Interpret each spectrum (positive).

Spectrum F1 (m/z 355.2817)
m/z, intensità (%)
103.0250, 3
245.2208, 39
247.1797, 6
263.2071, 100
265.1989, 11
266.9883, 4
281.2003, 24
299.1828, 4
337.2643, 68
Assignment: Ion formula C21H39O4+; adduct and structure open. A better scan would help confirm this. Some main peaks are unassigned, so the spectrum may be mixed. RT 21.1 min.

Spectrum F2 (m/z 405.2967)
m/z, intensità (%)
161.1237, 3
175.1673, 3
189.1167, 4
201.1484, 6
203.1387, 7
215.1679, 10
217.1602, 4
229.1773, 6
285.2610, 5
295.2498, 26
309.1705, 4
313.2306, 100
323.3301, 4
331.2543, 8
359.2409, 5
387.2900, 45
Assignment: Ion formula C25H41O4+; adduct and structure open. A better scan would help confirm this. Some main peaks are unassigned, so the spectrum may be mixed. RT 21.6 min.

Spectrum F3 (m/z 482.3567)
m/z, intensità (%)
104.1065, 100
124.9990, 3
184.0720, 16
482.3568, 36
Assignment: Likely the lipid LPC O-16:0 (C24H52NO6P, [M+H]+). RT 21.2 min.

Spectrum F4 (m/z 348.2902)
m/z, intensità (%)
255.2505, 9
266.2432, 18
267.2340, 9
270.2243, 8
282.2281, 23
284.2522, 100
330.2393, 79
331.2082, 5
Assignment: Ion formula C19H42NO2S+; adduct and structure open. A better scan would help confirm this. Some main peaks are unassigned, so the spectrum may be mixed. RT 20.9 min.

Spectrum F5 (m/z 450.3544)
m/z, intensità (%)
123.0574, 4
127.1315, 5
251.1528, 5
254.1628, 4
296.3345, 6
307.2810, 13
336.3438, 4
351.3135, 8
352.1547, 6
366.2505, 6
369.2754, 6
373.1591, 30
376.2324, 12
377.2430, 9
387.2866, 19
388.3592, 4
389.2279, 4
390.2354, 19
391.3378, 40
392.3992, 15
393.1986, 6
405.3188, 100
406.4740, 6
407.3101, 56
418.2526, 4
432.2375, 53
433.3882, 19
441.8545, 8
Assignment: Best ion formula, uncertain: C27H48NO4+. A better scan would help confirm this. Some main peaks are unassigned, so the spectrum may be mixed. RT 21.6 min.

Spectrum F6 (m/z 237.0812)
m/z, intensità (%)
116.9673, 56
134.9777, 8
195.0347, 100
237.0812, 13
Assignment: Likely calcium adduct ion: CaC8H21O3S+. RT 21.2 min.

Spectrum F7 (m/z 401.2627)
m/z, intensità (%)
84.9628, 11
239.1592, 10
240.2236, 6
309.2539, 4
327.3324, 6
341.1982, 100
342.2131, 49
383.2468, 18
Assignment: Ion formula C23H38NaO4+; adduct and structure open. Another ion of the same compound would help confirm this. RT 20.8 min.

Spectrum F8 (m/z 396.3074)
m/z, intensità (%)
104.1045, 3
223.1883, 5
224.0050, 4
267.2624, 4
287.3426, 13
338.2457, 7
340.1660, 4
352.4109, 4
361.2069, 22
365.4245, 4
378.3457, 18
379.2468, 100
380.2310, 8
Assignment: Best ion formula, uncertain: C23H42NO4+. Some main peaks are unassigned, so the spectrum may be mixed. RT 20.8 min.

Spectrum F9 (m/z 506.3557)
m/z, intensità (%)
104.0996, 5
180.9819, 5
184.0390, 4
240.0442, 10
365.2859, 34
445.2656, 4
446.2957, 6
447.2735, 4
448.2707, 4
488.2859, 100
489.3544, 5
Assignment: Ion formula C26H53NO6P+; adduct and structure open. A better scan would help confirm this. Some main peaks are unassigned, so the spectrum may be mixed. RT 21.6 min.

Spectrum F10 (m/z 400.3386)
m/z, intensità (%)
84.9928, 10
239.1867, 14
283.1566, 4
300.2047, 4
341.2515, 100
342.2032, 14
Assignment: Best ion formula, uncertain: C23H46NO4+. A better scan would help confirm this. Some main peaks are unassigned, so the spectrum may be mixed. RT 20.8 min.

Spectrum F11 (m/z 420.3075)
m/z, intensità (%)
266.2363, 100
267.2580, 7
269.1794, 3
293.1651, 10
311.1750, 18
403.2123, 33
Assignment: Best ion formula, uncertain: C25H42NO4+. A better scan would help confirm this. Some main peaks are unassigned, so the spectrum may be mixed. RT 21.1 min.

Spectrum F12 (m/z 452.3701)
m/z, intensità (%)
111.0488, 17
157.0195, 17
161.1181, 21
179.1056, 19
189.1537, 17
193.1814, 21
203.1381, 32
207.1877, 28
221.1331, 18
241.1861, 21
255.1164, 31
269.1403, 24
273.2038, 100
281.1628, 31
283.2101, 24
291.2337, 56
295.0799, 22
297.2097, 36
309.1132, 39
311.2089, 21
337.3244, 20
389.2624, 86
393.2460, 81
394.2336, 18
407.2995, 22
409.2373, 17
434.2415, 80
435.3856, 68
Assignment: Best ion formula, uncertain: C27H50NO4+. RT 21.6 min.

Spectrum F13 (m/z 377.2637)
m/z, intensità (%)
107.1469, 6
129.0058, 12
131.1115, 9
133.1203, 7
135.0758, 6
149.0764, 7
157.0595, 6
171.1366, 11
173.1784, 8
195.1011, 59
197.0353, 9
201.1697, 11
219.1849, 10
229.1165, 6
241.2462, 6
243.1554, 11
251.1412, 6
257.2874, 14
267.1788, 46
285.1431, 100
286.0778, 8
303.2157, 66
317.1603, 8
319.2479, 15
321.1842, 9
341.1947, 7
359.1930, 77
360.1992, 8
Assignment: Ion formula C21H38NaO4+; adduct and structure open. Another ion of the same compound would help confirm this. RT 21.1 min.

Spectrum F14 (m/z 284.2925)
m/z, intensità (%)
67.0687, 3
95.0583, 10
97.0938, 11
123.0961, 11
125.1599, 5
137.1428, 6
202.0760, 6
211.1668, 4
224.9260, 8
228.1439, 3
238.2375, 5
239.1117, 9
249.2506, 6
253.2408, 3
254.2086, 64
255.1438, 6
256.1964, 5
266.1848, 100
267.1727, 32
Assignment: Best ion formula, uncertain: C18H38NO+. Some main peaks are unassigned, so the spectrum may be mixed. RT 20.9 min.

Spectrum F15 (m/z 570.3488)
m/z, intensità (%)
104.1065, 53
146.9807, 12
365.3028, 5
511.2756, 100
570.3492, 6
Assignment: Losses from the precursor: C3H9N to 511.2756. A weak lead: LPC 20:2, C28H54NO7P, [M+Na]+. RT 20.9 min.

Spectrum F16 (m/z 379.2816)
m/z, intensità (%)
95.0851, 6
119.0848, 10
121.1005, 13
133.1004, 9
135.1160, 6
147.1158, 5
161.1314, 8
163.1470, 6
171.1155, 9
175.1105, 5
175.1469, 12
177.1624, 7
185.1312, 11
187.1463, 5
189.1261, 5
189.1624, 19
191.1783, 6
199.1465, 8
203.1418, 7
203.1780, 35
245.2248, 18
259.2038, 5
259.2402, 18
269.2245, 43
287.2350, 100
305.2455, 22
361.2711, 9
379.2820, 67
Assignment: C23H39O4+; most likely C23H38O4 as [M+H]+. No structure assigned. Class: Glycerolipids. RT 21.0 min.

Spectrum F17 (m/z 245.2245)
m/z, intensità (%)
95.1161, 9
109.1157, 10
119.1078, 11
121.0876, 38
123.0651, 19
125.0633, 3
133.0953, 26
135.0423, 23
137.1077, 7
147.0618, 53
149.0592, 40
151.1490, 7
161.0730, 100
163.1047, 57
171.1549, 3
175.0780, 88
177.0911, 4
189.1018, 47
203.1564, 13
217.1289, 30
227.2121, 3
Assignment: Ion formula C18H29+; adduct and structure open. A better scan would help confirm this. Some main peaks are unassigned, so the spectrum may be mixed. RT 21.1 min.

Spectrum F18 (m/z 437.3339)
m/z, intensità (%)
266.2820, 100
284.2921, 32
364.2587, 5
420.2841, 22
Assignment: Ranked ion formulas (unconfirmed): C25H45N2O4+ 0.59. The first would be C25H44N2O4 as [M+H]+. RT 21.0 min.

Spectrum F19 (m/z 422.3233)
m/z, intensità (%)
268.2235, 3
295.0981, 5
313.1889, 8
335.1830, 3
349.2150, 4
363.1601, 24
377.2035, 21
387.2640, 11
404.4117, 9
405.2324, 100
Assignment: Best ion formula, uncertain: C25H44NO4+. A better scan would help confirm this. Some main peaks are unassigned, so the spectrum may be mixed. RT 21.6 min.

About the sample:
Species: Mus musculus
This injection: strain: C57BL/6J; material: lung; method: LC-MS/MS lipidomics, HSS T3 column, Velos Orbitrap, positive mode
Study: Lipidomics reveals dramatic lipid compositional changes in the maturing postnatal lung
